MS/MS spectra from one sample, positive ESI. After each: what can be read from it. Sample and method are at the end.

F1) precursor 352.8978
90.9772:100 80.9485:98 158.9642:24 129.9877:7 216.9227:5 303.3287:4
Likely inorganic or metal-containing ion. Estimated probability 0.80. It comes off at 12.7 min.

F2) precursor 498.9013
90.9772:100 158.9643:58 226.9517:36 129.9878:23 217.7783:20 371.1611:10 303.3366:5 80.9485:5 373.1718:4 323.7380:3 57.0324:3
Reads as salt cluster ion (C7H3O10F6Na6+). Estimated probability 0.96. It comes off at 12.7 min.

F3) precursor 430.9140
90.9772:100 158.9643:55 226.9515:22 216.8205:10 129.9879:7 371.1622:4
Reads as salt cluster ion (C6H6O12Na7+). Estimated probability 0.84. It comes off at 12.6 min.

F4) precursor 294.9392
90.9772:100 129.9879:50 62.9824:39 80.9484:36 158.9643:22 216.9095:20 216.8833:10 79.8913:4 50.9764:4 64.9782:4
Likely inorganic or metal-containing ion. Estimated probability 0.80. It comes off at 12.7 min.

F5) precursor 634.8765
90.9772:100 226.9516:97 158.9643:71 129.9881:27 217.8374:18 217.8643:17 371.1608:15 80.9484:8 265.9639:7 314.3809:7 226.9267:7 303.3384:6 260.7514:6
Likely inorganic or metal-containing ion. Estimated probability 0.80. It comes off at 12.8 min.

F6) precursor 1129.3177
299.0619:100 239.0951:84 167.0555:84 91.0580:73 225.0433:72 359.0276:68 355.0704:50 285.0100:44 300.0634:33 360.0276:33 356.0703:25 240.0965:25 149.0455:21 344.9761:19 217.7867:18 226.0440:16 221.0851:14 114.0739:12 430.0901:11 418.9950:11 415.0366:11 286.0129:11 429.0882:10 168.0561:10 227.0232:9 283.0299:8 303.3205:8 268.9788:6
Likely siloxane background ion. Estimated probability 0.95. It comes off at 12.6 min.

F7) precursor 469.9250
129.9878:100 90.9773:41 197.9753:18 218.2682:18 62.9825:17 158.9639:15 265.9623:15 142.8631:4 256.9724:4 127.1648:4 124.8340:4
Likely inorganic or metal-containing ion. Estimated probability 0.80. It comes off at 12.7 min.

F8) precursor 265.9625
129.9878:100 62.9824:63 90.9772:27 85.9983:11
Likely inorganic or metal-containing ion. Estimated probability 0.80. It comes off at 12.9 min.

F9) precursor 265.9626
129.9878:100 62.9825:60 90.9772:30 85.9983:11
Likely inorganic or metal-containing ion. Estimated probability 0.80. It comes off at 12.8 min.

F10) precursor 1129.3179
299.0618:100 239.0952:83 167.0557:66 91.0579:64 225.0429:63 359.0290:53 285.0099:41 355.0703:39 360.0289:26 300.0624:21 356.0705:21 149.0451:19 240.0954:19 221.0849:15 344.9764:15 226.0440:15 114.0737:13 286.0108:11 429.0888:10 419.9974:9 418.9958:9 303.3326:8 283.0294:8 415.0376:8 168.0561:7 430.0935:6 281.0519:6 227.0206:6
Likely siloxane background ion. Estimated probability 0.95. It comes off at 12.7 min.

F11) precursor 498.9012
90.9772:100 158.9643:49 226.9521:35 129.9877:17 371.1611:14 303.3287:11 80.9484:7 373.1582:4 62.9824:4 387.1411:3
Reads as salt cluster ion (C7H3O10F6Na6+). Estimated probability 0.96. It comes off at 12.9 min.

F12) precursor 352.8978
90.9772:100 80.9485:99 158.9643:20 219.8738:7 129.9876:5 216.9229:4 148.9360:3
Likely inorganic or metal-containing ion. Estimated probability 0.80. It comes off at 12.8 min.

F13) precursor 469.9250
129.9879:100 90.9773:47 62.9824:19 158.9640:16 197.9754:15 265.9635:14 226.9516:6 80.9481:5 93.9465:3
Likely inorganic or metal-containing ion. Estimated probability 0.80. It comes off at 12.8 min.

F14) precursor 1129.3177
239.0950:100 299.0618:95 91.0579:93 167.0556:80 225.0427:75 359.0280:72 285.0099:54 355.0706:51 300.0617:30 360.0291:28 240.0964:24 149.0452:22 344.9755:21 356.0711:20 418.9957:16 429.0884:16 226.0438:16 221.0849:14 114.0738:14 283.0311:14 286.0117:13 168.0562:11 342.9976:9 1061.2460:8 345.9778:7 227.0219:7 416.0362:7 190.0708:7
Likely siloxane background ion. Estimated probability 0.95. It comes off at 12.9 min.

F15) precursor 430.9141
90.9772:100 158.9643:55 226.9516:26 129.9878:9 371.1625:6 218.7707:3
Reads as salt cluster ion (C6H6O12Na7+). Estimated probability 0.84. It comes off at 12.7 min.

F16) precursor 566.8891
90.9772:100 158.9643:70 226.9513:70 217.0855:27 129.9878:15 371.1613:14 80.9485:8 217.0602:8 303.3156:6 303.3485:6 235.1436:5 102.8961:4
Likely inorganic or metal-containing ion. Estimated probability 0.80. It comes off at 12.8 min.

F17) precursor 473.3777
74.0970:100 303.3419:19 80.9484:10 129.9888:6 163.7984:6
Formula candidates: C26H53N2O3S+, score 0.13. By mass alone: 74.0970 C4H12N+. It comes off at 12.9 min.

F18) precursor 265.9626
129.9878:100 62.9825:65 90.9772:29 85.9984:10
Likely inorganic or metal-containing ion. Estimated probability 0.80. It comes off at 12.7 min.

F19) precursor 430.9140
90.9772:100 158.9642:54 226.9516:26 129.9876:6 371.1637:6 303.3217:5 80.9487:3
Reads as salt cluster ion (C6H6O12Na7+). Estimated probability 0.84. It comes off at 12.8 min.

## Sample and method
Source given for the study: environmental samples
Mass spectrometer: Q Exactive HF
Preparation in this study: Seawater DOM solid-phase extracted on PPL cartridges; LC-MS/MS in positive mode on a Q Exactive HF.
Method: LC-MS/MS positive mode, Q Exactive HF
Extract: PPL solid-phase extraction
Setting: incubation experiment E2
Material: seawater dissolved organic matter
Data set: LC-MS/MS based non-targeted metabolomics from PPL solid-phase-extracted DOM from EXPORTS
